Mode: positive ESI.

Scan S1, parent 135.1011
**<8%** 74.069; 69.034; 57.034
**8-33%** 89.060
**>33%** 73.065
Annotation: [M+H]+ of C6H14O3, probably 2-(2-Ethoxyethoxy)ethanol, CCOCCOCCO. Class: Organooxygen compounds. Retention time: 845 s.
Ranked candidates for C6H14O3 [M+H]+: 2-(2-Ethoxyethoxy)ethanol, CCOCCOCCO 80% | not listed 20%
Fragment ions: 69.034 C4H5O+ (C2H10O2 lost) | 73.065 C4H9O+ from *CCOCC | 89.060 C4H9O2+ (C2H6O lost)

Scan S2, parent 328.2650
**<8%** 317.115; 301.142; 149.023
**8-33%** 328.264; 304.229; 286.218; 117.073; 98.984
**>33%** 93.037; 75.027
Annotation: Formula candidates: C19H38NOS+ (score 0.12, explains 44%). Retention time: 846 s.

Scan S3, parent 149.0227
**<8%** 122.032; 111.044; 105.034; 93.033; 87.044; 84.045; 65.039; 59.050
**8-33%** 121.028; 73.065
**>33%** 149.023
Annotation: Ion formula C8H5O3+; adduct and structure open. Retention time: 847 s.

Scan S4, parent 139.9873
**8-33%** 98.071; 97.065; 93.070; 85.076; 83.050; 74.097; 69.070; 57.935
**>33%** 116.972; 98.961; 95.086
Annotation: Unknown. Retention time: 847 s.

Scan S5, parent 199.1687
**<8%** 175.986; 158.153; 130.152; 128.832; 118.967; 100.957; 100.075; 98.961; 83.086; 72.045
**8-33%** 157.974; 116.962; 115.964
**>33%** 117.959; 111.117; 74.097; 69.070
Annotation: Ion formula C12H23O2+; adduct and structure open. Much of the strong signal is not assigned to this ion. Retention time: 851 s.

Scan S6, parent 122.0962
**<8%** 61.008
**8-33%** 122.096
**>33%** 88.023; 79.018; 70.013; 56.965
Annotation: Ion formula probably C8H12N+. This spectrum alone may not be enough to confirm it. Much of the strong signal is not assigned to this ion. Retention time: 851 s.

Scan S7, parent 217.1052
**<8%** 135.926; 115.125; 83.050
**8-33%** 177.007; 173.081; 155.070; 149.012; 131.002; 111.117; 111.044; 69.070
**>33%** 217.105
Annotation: Small ions: 111.044 C6H7O2+. Retention time: 852 s.

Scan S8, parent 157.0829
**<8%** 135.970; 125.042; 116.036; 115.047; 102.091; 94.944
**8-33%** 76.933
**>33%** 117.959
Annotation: Ion formula C6H14NaO3+; adduct and structure open. Another ion of the same compound would help confirm this. Much of the strong signal is not assigned to this ion. Retention time: 852 s.

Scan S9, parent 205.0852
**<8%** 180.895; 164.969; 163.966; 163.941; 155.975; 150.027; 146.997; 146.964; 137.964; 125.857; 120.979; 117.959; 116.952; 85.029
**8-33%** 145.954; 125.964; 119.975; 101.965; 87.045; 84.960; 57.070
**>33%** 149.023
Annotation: Ion formula probably C12H13O3+. Retention time: 855 s.
Ranked candidates for C12H14O4 [M+H-H2O]+: Monobutyl phthalate, CCCCOC(=O)c1ccccc1C(=O)O 29% | not listed 71%
Fragment ions: 57.070 C4H9+ | 87.045 C4H7O2+ | 149.023 C8H5O3+ (C4H8 lost)

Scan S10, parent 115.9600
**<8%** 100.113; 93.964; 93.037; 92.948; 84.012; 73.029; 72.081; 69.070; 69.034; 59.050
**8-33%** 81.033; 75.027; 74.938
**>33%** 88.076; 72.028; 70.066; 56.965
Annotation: Not annotated. Retention time: 855 s.

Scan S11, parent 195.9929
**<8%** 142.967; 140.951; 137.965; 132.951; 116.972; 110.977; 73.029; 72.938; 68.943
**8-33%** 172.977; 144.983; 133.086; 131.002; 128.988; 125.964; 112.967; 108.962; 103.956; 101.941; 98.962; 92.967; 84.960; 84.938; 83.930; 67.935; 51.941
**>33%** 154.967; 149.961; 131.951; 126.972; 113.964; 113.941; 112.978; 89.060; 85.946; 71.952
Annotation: Likely inorganic or metal-containing ion. Retention time: 855 s.

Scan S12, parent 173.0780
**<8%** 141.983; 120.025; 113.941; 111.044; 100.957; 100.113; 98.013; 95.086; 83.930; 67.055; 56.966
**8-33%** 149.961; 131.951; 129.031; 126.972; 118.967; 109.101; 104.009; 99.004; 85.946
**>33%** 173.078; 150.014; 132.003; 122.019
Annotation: Ion formula probably C6H14NaO4+. Much of the strong signal is not assigned to this ion. Retention time: 855 s.

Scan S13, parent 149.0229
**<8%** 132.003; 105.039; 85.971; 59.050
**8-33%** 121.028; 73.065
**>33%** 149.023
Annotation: Ion formula C8H5O3+; adduct and structure open. A better scan would help confirm this. Retention time: 857 s.

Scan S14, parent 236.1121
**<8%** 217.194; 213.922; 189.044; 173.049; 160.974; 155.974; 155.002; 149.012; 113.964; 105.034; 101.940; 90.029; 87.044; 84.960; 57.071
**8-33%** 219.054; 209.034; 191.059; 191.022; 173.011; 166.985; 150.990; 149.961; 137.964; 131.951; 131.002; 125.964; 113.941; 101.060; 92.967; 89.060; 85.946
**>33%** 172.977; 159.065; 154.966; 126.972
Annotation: Ion formula C9H18NO6+; adduct and structure open. A better scan would help confirm this. Much of the strong signal is not assigned to this ion. Retention time: 859 s.

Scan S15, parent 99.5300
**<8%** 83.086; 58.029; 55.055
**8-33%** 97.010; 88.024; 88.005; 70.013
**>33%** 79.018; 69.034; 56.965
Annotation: Unassigned. Retention time: 860 s.

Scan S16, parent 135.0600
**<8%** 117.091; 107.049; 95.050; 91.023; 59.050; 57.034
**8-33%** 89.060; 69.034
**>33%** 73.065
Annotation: Small ions: 73.065 C4H9O+. Retention time: 861 s.

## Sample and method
Organisms in the study include: Bacteria, Fungi
Acquired on: Q Exactive Plus
Preparation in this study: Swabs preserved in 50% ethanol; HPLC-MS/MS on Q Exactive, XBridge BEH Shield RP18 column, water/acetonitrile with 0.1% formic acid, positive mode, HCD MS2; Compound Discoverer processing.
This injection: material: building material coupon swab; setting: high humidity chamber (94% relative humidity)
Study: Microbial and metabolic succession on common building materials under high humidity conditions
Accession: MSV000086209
